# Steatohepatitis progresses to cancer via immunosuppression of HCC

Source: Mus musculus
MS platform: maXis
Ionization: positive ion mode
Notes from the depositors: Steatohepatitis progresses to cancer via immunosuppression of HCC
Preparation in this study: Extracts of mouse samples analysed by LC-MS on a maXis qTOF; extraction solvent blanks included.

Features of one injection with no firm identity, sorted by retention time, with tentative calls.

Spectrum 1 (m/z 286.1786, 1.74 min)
major (>30%): 286.1782 [C13H24N3O4+ precursor],215.1407 [C10H19N2O3+ (loss of C3H5NO)],257.2496
moderate (10-30%): 129.1044 [C6H13N2O+],216.1449,86.0964 [C5H12N+],147.1110,116.0699 [C5H10NO2+],141.1031 [C7H13N2O+],85.1005 [C6H13+],269.1474 [C13H21N2O4+ (loss of NH3)],155.0860 [C12H11+],275.2601,278.1628,276.0847,156.0804 [C11H10N+],173.1300 [C8H17N2O2+],213.1607 [C11H21N2O2+ (loss of C2H3NO2)],185.1674 [C10H21N2O+]
minor (<10%): 230.1180,267.3294,103.0770 [C5H11O2+],189.1216,167.0730,104.0509 [C7H6N+],238.2356,126.0554 [C6H8NO2+],135.1177 [C10H15+],278.0252,175.0709 [C6H11N2O4+],244.1704,245.1094,101.0592 [C5H9O2+],199.1152,216.0821,264.1483
ID: Ion formula probably C13H24N3O4+. This scan alone may not settle the call. Confidence 0.83.
Possible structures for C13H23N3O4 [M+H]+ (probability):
16% CC(C)CC(N)C(=O)NCC(=O)N1CCCC1C(=O)O
10% Ile-Gly-Pro, CCC(C)C(N)C(=O)NCC(=O)N1CCCC1C(=O)O
5% Gly-Leu-Pro, CC(C)CC(NC(=O)CN)C(=O)N1CCCC1C(=O)O
3% Gly-Ile-Pro, CCC(C)C(NC(=O)CN)C(=O)N1CCCC1C(=O)O
66% not listed

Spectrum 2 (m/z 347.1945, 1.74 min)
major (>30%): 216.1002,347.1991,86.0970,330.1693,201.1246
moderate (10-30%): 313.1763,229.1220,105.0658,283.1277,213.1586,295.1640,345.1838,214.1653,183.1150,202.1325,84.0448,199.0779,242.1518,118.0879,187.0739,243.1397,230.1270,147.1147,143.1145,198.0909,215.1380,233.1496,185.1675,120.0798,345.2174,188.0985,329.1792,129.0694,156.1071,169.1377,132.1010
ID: Tentative formulas, best first: C14H27N4O6+, score 0.37. Mass differences fit NH3 to 330.1693. Small ions: 118.0879 C5H12NO2+, 86.0970 C5H12N+.

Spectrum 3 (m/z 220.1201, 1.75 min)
major (>30%): 220.1192 [C9H18NO5+ precursor]
moderate (10-30%): 90.0542 [C3H8NO2+],202.1084 [C9H16NO4+ (loss of H2O)]
minor (<10%): 184.1008,173.1317,124.0761 [C7H10NO+ (loss of C2H8O4)],132.1036 [C6H14NO2+ (loss of C3H4O3)],86.0959 [C5H12N+],120.0800 [C8H10N+],204.0871 [C8H14NO5+ (loss of CH4)],203.1141,98.0239 [C4H4NO2+],116.0344 [C4H6NO3+ from *C(=O)NCCC(=O)O],118.0862 [C5H12NO2+],166.0903,116.0716 [C5H10NO2+],180.1006,149.0116,160.0975 [C7H14NO3+ from *CNC(=O)C(O)C(C)(C)CO],129.1033,168.0722,185.0961,87.1024,102.0595,120.0524,95.0499 [C6H7O+],193.0918,130.0874 [C6H12NO2+ (loss of C3H6O3)],158.0282,200.9936,117.0623,131.0671,157.1336,84.0437 [C4H6NO+],91.0575,112.0819
ID: Likely pantothenic acid, CC(C)(CO)C(O)C(=O)NCCC(=O)O (C9H17NO5, [M+H]+). Likely class: Organooxygen compounds. Confidence 0.84.
Possible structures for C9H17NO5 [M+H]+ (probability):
84% pantothenic acid, CC(C)(CO)C(O)C(=O)NCCC(=O)O
16% not listed

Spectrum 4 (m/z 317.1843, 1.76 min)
major (>30%): 215.1410 [C10H19N2O3+],86.0958 [C5H12N+],317.1831 [C13H25N4O5+ precursor],186.0887 [C7H12N3O3+],187.0725 [C7H11N2O4+],159.0783 [C6H11N2O3+]
moderate (10-30%): 201.1245 [C9H17N2O3+],189.0902,229.1205 [C10H17N2O4+ (loss of C3H8N2O)],132.1018 [C6H14NO2+],116.0704 [C5H10NO2+],199.1087 [C9H15N2O3+],171.1171,158.0914 [C6H12N3O2+],124.0387 [C6H6NO2+],129.1041 [C6H13N2O+],187.1083 [C8H15N2O3+],217.1232,300.1666,203.1382 [C9H19N2O3+],315.1843,141.0673 [C6H9N2O2+],169.0630 [C7H9N2O3+],203.1032 [C8H15N2O4+],189.1260,84.0808 [C5H10N+],315.6789,205.0847,213.1606 [C11H21N2O2+]
minor (<10%): 84.0451 [C4H6NO+],173.1329,102.0519,228.1395,298.1766,197.1290 [C10H17N2O2+],142.0470
ID: Ion formula probably C13H25N4O5+. This scan alone may not settle the call. Confidence 0.70.

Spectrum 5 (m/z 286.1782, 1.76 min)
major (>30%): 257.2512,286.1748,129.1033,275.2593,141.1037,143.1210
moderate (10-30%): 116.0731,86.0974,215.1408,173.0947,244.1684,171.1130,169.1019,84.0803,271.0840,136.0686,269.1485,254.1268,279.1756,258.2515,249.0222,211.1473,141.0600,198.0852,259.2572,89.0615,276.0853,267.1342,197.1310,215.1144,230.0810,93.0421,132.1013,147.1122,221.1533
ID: Composition C13H24N3O4+; not identified further. This scan alone may not settle the call.

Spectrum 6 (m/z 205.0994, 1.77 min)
major (>30%): 188.0724 [C11H10NO2+ (loss of NH3)]
moderate (10-30%): 205.1000 [C11H13N2O2+ precursor],146.0611 [C9H8NO+ (loss of C2H5NO)],189.0760
minor (<10%): 159.0943,118.0663 [C8H8N+ from *c1c[nH]c2ccccc12],144.0830 [C10H10N+ (loss of CH3NO2)],132.0814 [C9H10N+ from *Cc1c[nH]c2ccccc12],170.0619,142.0670,143.0740
ID: Likely Tryptophan, NC(Cc1c[nH]c2ccccc12)C(=O)O (C11H12N2O2, [M+H]+). Likely class: Indoles and derivatives. Confidence 0.84.
Possible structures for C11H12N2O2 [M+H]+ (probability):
84% Tryptophan, NC(Cc1c[nH]c2ccccc12)C(=O)O
16% not listed

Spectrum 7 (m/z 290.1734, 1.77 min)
major (>30%): 159.0769 [C6H11N2O3+],132.1038 [C6H14NO2+],86.0957 [C5H12N+],290.1715 [C12H24N3O5+ precursor],131.0842 [C10H11+],272.1682
moderate (10-30%): 147.1170 [C11H15+],160.0794,143.1205,201.1258 [C9H17N2O3+ (loss of C3H7NO2)],136.0754 [C8H10NO+],84.0781,152.0576 [C4H10NO5+],84.0411
minor (<10%): 187.1487,120.0827 [C8H10N+],273.1515,173.1294 [C8H17N2O2+],141.0670 [C6H9N2O2+],204.1384,252.1064,130.0683,214.1615,156.0766 [C6H10N3O2+],167.1190 [C9H15N2O+],171.1144 [C8H15N2O2+],130.0876 [C6H12NO2+],116.0666,239.1133,173.0972,245.1487 [C11H21N2O4+ (loss of CH3NO)],175.1167,186.1221 [C8H16N3O2+],188.0592,213.1047,96.0409
ID: Ion C12H24N3O5+, likely [M+H]+ of C12H23N3O5; structure open. This scan alone may not settle the call. Confidence 0.91.

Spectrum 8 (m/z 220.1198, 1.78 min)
major (>30%): 220.1197 [C9H18NO5+ precursor]
moderate (10-30%): 120.0803 [C8H10N+],173.1301,90.0541 [C3H8NO2+],202.1077 [C9H16NO4+ (loss of H2O)],86.0953 [C5H12N+]
minor (<10%): 184.0994 [C9H14NO3+ (loss of 2 H2O)],132.1039 [C6H14NO2+ (loss of C3H4O3)],85.0638 [C5H9O+],173.0708,159.0844,197.1059,201.1226,149.0496,103.0836,188.1216,209.1049,104.0538,167.1199,176.0821,202.0748,206.1388,130.0497 [C5H8NO3+ (loss of C4H10O2)],156.0824,142.0867 [C7H12NO2+ (loss of C2H6O3)],114.0567 [C5H8NO2+],125.0609 [C7H9O2+ (loss of C2H9NO3)],208.0824,213.0955,173.0440,199.7695,115.0846,174.0772 [C7H12NO4+ (loss of C2H6O)],207.0928,132.0633,110.0717
ID: Ion C9H18NO5+, likely [M+H]+ of C9H17NO5; structure open. Confidence 0.71.
Possible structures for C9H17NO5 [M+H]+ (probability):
35% pantothenic acid, CC(C)(CO)C(O)C(=O)NCCC(=O)O
4% 2-[(2,4-dihydroxy-3,3-dimethylbutanoyl)amino]propanoic acid, CC(NC(=O)C(O)C(C)(C)CO)C(=O)O
4% Hyacinthacine c4, CC1C(O)C(O)C2C(O)C(O)C(CO)N12
57% not listed
